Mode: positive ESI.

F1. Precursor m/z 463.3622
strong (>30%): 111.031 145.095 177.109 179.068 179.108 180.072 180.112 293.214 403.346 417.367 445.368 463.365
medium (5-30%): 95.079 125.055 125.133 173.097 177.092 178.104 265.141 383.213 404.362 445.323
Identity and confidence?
Precursor loses C2H4O2 to 403.346. Fragments with one fitting formula: 125.133 C9H17+. Formula: undetermined. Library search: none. Elutes at 9.0 min.

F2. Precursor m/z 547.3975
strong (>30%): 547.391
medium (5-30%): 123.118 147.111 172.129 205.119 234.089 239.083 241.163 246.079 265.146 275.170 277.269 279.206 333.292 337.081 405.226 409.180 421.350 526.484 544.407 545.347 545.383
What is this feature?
Fragments with one fitting formula: 147.111 C6H15N2O2+, 123.118 C9H15+. Formula: undetermined. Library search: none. Elutes at 8.8 min.

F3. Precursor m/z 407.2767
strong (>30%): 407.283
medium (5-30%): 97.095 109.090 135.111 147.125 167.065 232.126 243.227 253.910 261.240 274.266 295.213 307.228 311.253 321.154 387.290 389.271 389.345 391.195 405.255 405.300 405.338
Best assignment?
Fragments with one fitting formula: 147.125 C5H15N4O+. Formula: undetermined. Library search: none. Elutes at 7.6 min.

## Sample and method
Organism: Homo sapiens
Acquired on: maXis
Treatment: decomposition of donor body outdoors
Method: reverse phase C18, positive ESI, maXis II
Clinical group: deceased
Extract: 80% methanol
Material: skin swab
Title: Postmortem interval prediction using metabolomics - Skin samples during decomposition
